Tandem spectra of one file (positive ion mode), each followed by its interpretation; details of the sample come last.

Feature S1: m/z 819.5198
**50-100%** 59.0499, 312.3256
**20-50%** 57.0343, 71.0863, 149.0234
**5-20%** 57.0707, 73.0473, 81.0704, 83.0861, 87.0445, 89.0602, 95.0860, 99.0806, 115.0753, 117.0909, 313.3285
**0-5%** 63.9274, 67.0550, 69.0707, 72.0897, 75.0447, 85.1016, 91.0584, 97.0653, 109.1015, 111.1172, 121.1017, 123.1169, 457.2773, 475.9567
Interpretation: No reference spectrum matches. Formula: undetermined. Low-mass fragments fit 99.0806 C6H11O+, 95.0860 C7H11+, 89.0602 C4H9O2+, 87.0445 C4H7O2+, 83.0861 C6H11+, 81.0704 C6H9+, 71.0863 C5H11+, 59.0499 C3H7O+, 57.0707 C4H9+, 57.0343 C3H5O+. Retention 45.6 min.

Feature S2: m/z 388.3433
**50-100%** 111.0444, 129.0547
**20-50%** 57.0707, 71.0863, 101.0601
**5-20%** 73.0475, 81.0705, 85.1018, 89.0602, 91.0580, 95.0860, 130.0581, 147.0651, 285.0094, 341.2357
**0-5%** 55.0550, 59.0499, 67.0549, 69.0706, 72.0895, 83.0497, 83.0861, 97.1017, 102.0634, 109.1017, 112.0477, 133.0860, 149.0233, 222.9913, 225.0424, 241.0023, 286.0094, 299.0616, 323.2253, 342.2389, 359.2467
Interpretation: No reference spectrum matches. Formula: undetermined. Low-mass fragments fit 129.0547 C6H9O3+, 111.0444 C6H7O2+, 101.0601 C5H9O2+, 95.0860 C7H11+, 89.0602 C4H9O2+, 85.1018 C6H13+, 81.0705 C6H9+, 71.0863 C5H11+, 57.0707 C4H9+. Retention 45.7 min.

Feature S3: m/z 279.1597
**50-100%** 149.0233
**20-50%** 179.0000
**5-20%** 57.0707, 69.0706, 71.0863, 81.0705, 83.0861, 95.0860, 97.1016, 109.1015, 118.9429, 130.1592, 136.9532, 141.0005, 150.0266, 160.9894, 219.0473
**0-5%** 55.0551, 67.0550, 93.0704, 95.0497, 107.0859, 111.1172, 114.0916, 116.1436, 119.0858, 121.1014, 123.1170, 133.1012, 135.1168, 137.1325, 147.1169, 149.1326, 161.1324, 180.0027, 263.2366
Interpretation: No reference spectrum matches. Formula: undetermined. Low-mass fragments fit 130.1592 C8H20N+, 109.1015 C8H13+, 97.1016 C7H13+, 95.0860 C7H11+, 83.0861 C6H11+, 81.0705 C6H9+, 71.0863 C5H11+, 69.0706 C5H9+, 57.0707 C4H9+. Retention 45.6 min.

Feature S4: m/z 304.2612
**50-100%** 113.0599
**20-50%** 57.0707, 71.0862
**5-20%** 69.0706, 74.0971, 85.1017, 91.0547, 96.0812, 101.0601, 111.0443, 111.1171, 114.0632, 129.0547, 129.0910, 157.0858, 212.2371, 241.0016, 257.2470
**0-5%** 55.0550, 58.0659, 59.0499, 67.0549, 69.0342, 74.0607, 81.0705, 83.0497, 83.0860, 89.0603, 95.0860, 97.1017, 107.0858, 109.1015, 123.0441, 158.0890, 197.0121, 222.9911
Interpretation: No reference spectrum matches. Formula: undetermined. Low-mass fragments fit 111.1171 C8H15+, 101.0601 C5H9O2+, 96.0812 C6H10N+, 91.0547 C7H7+, 85.1017 C6H13+, 74.0971 C4H12N+, 71.0862 C5H11+, 69.0706 C5H9+, 57.0707 C4H9+. Retention 45.7 min.

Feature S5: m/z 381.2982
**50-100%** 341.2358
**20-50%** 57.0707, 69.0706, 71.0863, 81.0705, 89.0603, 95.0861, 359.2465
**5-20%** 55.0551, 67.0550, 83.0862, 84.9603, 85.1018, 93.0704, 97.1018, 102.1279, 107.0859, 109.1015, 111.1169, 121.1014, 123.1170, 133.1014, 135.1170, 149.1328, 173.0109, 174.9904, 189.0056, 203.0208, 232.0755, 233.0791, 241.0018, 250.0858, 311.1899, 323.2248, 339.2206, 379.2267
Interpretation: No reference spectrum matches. Formula: undetermined. Low-mass fragments fit 149.1328 C11H17+, 135.1170 C10H15+, 133.1014 C10H13+, 123.1170 C9H15+, 121.1014 C9H13+, 111.1169 C8H15+, 109.1015 C8H13+, 107.0859 C8H11+, 102.1279 C6H16N+, 97.1018 C7H13+, 95.0861 C7H11+, 93.0704 C7H9+, 89.0603 C4H9O2+, 85.1018 C6H13+, 83.0862 C6H11+, 81.0705 C6H9+, 71.0863 C5H11+, 69.0706 C5H9+, 67.0550 C5H7+, 57.0707 C4H9+. Retention 45.6 min.

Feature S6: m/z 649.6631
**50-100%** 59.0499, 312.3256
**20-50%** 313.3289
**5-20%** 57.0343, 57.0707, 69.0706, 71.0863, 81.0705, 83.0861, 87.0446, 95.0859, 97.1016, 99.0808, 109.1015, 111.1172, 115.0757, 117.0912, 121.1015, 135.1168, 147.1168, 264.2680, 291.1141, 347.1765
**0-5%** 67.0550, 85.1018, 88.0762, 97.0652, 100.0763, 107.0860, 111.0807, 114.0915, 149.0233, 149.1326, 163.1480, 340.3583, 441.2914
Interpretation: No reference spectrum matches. Formula: undetermined. Low-mass fragments fit 147.1168 C11H15+, 135.1168 C10H15+, 121.1015 C9H13+, 117.0912 C6H13O2+, 115.0757 C6H11O2+, 111.1172 C8H15+, 109.1015 C8H13+, 99.0808 C6H11O+, 97.1016 C7H13+, 95.0859 C7H11+, 87.0446 C4H7O2+, 83.0861 C6H11+, 81.0705 C6H9+, 71.0863 C5H11+, 69.0706 C5H9+, 59.0499 C3H7O+, 57.0707 C4H9+, 57.0343 C3H5O+. Retention 45.6 min.

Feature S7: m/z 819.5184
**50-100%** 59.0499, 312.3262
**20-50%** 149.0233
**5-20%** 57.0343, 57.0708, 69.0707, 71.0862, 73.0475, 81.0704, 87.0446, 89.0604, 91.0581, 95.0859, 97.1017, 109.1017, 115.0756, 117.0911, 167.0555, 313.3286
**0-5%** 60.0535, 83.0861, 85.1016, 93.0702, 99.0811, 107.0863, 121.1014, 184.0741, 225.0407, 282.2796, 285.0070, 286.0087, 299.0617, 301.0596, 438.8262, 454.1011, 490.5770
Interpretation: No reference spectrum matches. Formula: undetermined. Low-mass fragments fit 117.0911 C6H13O2+, 115.0756 C6H11O2+, 109.1017 C8H13+, 97.1017 C7H13+, 95.0859 C7H11+, 89.0604 C4H9O2+, 87.0446 C4H7O2+, 81.0704 C6H9+, 71.0862 C5H11+, 69.0707 C5H9+, 59.0499 C3H7O+, 57.0343 C3H5O+. Retention 45.7 min.

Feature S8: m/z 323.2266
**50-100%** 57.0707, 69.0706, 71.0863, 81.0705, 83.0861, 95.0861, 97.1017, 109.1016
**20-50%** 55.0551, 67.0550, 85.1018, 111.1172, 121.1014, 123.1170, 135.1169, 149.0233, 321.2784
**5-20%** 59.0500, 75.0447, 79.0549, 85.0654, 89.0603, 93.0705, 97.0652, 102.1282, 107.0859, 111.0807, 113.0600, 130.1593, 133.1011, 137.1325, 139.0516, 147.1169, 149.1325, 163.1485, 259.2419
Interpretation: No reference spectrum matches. Formula: undetermined. Low-mass fragments fit 163.1485 C12H19+, 149.1325 C11H17+, 147.1169 C11H15+, 137.1325 C10H17+, 135.1169 C10H15+, 133.1011 C10H13+, 130.1593 C8H20N+, 123.1170 C9H15+, 121.1014 C9H13+, 113.0600 C6H9O2+, 111.1172 C8H15+, 111.0807 C7H11O+, 109.1016 C8H13+, 107.0859 C8H11+, 102.1282 C6H16N+, 97.1017 C7H13+, 97.0652 C6H9O+, 95.0861 C7H11+, 93.0705 C7H9+, 89.0603 C4H9O2+, 85.1018 C6H13+, 85.0654 C5H9O+, 83.0861 C6H11+, 81.0705 C6H9+, 79.0549 C6H7+, 75.0447 C3H7O2+, 71.0863 C5H11+, 69.0706 C5H9+, 67.0550 C5H7+, 59.0500 C3H7O+, 57.0707 C4H9+. Retention 45.5 min.

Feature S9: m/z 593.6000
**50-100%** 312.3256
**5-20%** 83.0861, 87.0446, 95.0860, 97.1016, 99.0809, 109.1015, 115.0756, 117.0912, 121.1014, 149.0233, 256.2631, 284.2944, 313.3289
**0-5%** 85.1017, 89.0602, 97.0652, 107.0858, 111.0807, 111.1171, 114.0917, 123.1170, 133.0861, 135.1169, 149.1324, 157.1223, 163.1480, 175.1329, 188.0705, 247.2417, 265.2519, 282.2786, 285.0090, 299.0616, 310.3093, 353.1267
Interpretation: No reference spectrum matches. Formula: undetermined. Low-mass fragments fit 121.1014 C9H13+, 117.0912 C6H13O2+, 115.0756 C6H11O2+, 109.1015 C8H13+, 99.0809 C6H11O+, 97.1016 C7H13+, 95.0860 C7H11+, 87.0446 C4H7O2+, 83.0861 C6H11+. Retention 45.6 min.

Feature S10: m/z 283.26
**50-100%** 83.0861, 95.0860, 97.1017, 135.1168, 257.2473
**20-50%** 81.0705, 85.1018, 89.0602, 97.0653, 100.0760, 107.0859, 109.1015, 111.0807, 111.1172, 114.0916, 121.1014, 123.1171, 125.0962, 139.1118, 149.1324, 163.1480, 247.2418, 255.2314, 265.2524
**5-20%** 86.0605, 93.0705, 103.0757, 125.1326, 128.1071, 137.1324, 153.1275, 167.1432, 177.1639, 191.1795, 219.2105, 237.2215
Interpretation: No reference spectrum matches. Formula: undetermined. Low-mass fragments fit 83.0861 C6H11+, 81.0705 C6H9+. Retention 45.6 min.

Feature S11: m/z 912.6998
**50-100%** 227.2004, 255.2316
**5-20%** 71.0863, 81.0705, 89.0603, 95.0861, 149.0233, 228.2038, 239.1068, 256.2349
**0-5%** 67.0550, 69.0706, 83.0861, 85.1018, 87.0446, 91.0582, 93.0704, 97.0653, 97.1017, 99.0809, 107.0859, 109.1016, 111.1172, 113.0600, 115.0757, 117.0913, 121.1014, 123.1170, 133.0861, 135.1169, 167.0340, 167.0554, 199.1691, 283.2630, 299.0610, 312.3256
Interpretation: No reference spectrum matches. Formula: undetermined. Low-mass fragments fit 95.0861 C7H11+, 89.0603 C4H9O2+, 81.0705 C6H9+, 71.0863 C5H11+. Retention 45.6 min.

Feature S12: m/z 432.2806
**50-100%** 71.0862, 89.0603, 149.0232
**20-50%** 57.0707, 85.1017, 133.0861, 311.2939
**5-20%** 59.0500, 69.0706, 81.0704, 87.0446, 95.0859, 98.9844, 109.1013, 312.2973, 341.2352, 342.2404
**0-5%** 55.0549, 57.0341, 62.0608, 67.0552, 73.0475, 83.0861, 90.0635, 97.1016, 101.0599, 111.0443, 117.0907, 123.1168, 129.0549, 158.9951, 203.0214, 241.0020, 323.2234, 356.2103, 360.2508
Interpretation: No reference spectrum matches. Formula: undetermined. Low-mass fragments fit 133.0861 C6H13O3+, 109.1013 C8H13+, 95.0859 C7H11+, 89.0603 C4H9O2+, 87.0446 C4H7O2+, 85.1017 C6H13+, 81.0704 C6H9+, 71.0862 C5H11+, 69.0706 C5H9+, 59.0500 C3H7O+, 57.0707 C4H9+. Retention 45.7 min.

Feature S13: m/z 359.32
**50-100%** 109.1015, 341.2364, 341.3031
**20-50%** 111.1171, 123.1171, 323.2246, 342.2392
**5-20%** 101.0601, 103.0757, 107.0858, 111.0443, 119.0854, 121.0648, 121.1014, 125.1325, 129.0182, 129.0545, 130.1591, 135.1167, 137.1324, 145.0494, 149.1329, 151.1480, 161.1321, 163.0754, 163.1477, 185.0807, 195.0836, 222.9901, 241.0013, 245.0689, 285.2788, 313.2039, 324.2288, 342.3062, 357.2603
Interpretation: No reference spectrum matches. Formula: undetermined. Low-mass fragments fit 149.1329 C11H17+, 137.1324 C10H17+, 130.1591 C8H20N+, 125.1325 C9H17+, 123.1171 C9H15+, 121.1014 C9H13+, 111.1171 C8H15+, 111.0443 C6H7O2+, 109.1015 C8H13+, 107.0858 C8H11+, 103.0757 C5H11O2+, 101.0601 C5H9O2+. Retention 45.6 min.

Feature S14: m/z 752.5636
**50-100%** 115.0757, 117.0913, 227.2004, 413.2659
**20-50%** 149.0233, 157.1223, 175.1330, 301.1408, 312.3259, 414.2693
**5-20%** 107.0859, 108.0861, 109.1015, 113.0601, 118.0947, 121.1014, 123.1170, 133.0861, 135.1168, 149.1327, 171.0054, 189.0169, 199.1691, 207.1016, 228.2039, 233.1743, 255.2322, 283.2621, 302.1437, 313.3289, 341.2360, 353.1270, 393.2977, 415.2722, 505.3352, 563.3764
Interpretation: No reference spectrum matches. Formula: undetermined. Low-mass fragments fit 149.1327 C11H17+, 135.1168 C10H15+, 133.0861 C6H13O3+, 123.1170 C9H15+, 121.1014 C9H13+, 117.0913 C6H13O2+, 115.0757 C6H11O2+, 113.0601 C6H9O2+, 109.1015 C8H13+, 107.0859 C8H11+. Retention 45.7 min.

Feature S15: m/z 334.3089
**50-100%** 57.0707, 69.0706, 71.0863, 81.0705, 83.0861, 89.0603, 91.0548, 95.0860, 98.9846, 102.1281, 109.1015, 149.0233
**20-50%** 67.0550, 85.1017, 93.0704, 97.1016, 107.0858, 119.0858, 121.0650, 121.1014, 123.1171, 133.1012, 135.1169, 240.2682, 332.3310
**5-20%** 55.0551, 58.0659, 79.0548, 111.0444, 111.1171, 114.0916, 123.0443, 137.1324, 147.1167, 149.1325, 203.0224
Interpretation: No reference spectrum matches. Formula: undetermined. Low-mass fragments fit 149.1325 C11H17+, 135.1169 C10H15+, 133.1012 C10H13+, 123.1171 C9H15+, 123.0443 C7H7O2+, 121.1014 C9H13+, 121.0650 C8H9O+, 119.0858 C9H11+, 114.0916 C6H12NO+, 111.1171 C8H15+, 111.0444 C6H7O2+, 109.1015 C8H13+, 107.0858 C8H11+, 102.1281 C6H16N+, 97.1016 C7H13+, 95.0860 C7H11+, 93.0704 C7H9+, 91.0548 C7H7+, 89.0603 C4H9O2+, 85.1017 C6H13+, 83.0861 C6H11+, 81.0705 C6H9+, 79.0548 C6H7+, 71.0863 C5H11+, 69.0706 C5H9+, 67.0550 C5H7+, 58.0659 C3H8N+, 57.0707 C4H9+, 55.0551 C4H7+. Retention 45.5 min.

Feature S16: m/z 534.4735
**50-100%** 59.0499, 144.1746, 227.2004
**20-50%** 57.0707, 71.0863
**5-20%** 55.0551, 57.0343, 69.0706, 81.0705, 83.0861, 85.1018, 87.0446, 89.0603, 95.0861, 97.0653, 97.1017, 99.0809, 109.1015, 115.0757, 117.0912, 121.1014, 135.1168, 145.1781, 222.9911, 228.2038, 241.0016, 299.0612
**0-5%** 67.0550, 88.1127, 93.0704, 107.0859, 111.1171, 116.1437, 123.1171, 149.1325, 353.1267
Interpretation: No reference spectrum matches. Formula: undetermined. Low-mass fragments fit 144.1746 C9H22N+, 135.1168 C10H15+, 121.1014 C9H13+, 117.0912 C6H13O2+, 115.0757 C6H11O2+, 109.1015 C8H13+, 99.0809 C6H11O+, 97.1017 C7H13+, 97.0653 C6H9O+, 95.0861 C7H11+, 89.0603 C4H9O2+, 87.0446 C4H7O2+, 85.1018 C6H13+, 83.0861 C6H11+, 81.0705 C6H9+, 71.0863 C5H11+, 69.0706 C5H9+, 59.0499 C3H7O+, 57.0707 C4H9+, 57.0343 C3H5O+, 55.0551 C4H7+. Retention 45.6 min.

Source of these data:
Organism: Theonella swinhoei
Mass spectrometer: Q Exactive
Preparation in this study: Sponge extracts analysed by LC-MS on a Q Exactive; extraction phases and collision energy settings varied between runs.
Project: Theonella swinhoei (white chemotype)
Accession: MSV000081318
